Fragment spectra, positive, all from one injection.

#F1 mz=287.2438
70.065:3 72.045:2 72.081:3 84.081:2 99.092:1 100.076:100[C5H10NO+ from *CCCNC(C)=O] 101.079:2 104.107:3 106.951:1 112.112:2 120.966:4 126.055:2 150.977:2 171.149:93[C9H19N2O+ from *CCCCNCCCNC(C)=O] 172.153:4 175.119:1 197.128:2 229.980:3 263.979:1 269.233:4[C14H29N4O+ (H2O lost)] 287.244:21[C14H31N4O2+ (precursor)]
Annotation: [M+H]+ of C14H30N4O2, probably N1,N12-Diacetylspermine, CC(=O)NCCCNCCCCNCCCNC(C)=O. Class: Carboximidic acids and derivatives. RT = 0.3 min.
Structure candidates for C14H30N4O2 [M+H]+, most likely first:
  N1,N12-Diacetylspermine, CC(=O)NCCCNCCCCNCCCNC(C)=O (0.73)
  not listed (0.27)

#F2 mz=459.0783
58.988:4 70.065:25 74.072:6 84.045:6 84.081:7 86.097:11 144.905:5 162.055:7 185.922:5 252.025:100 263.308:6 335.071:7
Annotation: By mass alone: 86.097 C5H12N+, 84.081 C5H10N+, 84.045 C4H6NO+, 70.065 C4H8N+. Commonly read as 70.065 (proline immonium), though other structures fit. No formula scored well. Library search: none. RT = 1.6 min

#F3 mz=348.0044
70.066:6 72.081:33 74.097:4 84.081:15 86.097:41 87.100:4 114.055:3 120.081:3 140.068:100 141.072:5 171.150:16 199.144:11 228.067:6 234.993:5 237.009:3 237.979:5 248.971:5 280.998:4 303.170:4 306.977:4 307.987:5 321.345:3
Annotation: By mass alone: 86.097 C5H12N+, 84.081 C5H10N+, 72.081 C4H10N+, 70.066 C4H8N+. Commonly read as 86.097 (leucine or isoleucine immonium), 84.081 (lysine or pipecolate immonium), though other structures fit. No formula scored well. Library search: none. RT = 1.6 min

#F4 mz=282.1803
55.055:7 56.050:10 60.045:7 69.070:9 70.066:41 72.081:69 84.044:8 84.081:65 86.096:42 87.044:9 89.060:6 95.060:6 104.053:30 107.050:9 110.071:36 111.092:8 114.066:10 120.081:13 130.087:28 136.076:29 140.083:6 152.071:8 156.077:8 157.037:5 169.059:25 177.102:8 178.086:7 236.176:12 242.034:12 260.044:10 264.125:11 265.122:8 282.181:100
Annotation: Neutral losses: CH2O2 to 236.176. Ranked ion formulas (unconfirmed): C14H24N3O3+, score 0.56. The first would be C14H23N3O3 as [M+H]+. Under C14H24N3O3+: fragments: 236.176 C13H22N3O+, 178.086 C10H12NO2+, 177.102 C10H13N2O+, 156.077 C6H10N3O2+, 152.071 C8H10NO2+, 136.076 C8H10NO+, 130.087 C6H12NO2+, 120.081 C8H10N+, 114.066 C4H8N3O+, 111.092 C6H11N2+, 110.071 C5H8N3+, 107.050 C7H7O+, 95.060 C5H7N2+, 87.044 C4H7O2+, 86.096 C5H12N+, 84.081 C5H10N+, 84.044 C4H6NO+, 72.081 C4H10N+, 70.066 C4H8N+, 69.070 C5H9+, 60.045 C2H6NO+, 56.050 C3H6N+, 55.055 C4H7+. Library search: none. RT = 0.7 min

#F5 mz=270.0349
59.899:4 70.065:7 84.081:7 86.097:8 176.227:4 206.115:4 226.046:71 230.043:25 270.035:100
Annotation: Neutral losses: CO2 to 226.046. Ranked ion formulas (unconfirmed): C5H14NNaO8P+, score 0.62. The first would be C5H14NO8P as [M+Na]+. Under C5H14NNaO8P+: peaks explained: 230.043 C5H13NO7P+, 226.046 C4H14NNaO6P+, 84.081 C5H10N+, 70.065 C4H8N+. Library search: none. RT = 1.6 min

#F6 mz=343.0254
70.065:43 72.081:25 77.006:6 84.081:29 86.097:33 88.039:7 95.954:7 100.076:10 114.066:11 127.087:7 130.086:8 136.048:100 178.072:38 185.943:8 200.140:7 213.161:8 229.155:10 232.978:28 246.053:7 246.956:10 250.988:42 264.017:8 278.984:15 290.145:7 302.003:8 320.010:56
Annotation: By mass alone: 127.087 C6H11N2O+, 100.076 C5H10NO+, 88.039 C3H6NO2+, 86.097 C5H12N+, 84.081 C5H10N+, 72.081 C4H10N+, 70.065 C4H8N+. Commonly read as 86.097 (leucine or isoleucine immonium), 84.081 (lysine or pipecolate immonium), 70.065 (proline immonium), though other structures fit. No formula scored well. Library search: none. RT = 1.6 min

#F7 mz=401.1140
70.066:23[C4H8N+] 72.081:9[C4H10N+] 84.081:5[C5H10N+] 86.097:9[C5H12N+] 88.920:4 99.056:4 101.987:4 114.067:5 142.086:7[C7H12NO2+] 159.059:24[C6H11N2OS+] 175.054:4 184.097:16[C9H14NO3+] 201.069:6[C8H13N2O2S+] 221.276:4 303.137:100[C13H23N2O4S+ (H3PO4 lost)]
Annotation: Tentatively S-acetylphosphopantotheine, CC(=O)SCCNC(=O)CCNC(=O)C(O)C(C)(C)COP(=O)(O)O (C13H25N2O8PS, [M+H]+). Class: Carboxylic acids and derivatives. RT = 1.7 min.
Structure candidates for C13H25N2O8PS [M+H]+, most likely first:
  S-acetylphosphopantotheine, CC(=O)SCCNC(=O)CCNC(=O)C(O)C(C)(C)COP(=O)(O)O (0.64)
  not listed (0.36)

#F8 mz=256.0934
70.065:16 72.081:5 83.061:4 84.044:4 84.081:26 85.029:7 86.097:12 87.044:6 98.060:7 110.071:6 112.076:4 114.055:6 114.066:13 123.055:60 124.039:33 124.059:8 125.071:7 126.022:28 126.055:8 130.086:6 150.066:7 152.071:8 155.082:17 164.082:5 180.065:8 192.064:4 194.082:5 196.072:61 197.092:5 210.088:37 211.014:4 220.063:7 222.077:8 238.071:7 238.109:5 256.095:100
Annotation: Neutral losses: CH2O2 to 210.088, C2H4O2 to 196.072. Ranked ion formulas (unconfirmed): C10H14N3O5+, score 0.52. The first would be C10H13N3O5 as [M+H]+. Under C10H14N3O5+: assigned ions: 210.088 C9H12N3O3+, 197.092 C9H13N2O3+, 196.072 C8H10N3O3+, 180.065 C9H10NO3+, 164.082 C8H10N3O+, 155.082 C7H11N2O2+, 152.071 C8H10NO2+, 150.066 C7H8N3O+, 130.086 C6H12NO2+, 126.055 C6H8NO2+, 125.071 C6H9N2O+, 124.039 C6H6NO2+, 123.055 C6H7N2O+, 114.066 C4H8N3O+, 114.055 C5H8NO2+, 112.076 C6H10NO+, 110.071 C5H8N3+, 98.060 C5H8NO+, 87.044 C4H7O2+, 85.029 C4H5O2+, 84.081 C5H10N+, 84.044 C4H6NO+, 83.061 C4H7N2+, 72.081 C4H10N+, 70.065 C4H8N+. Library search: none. RT = 0.4 min
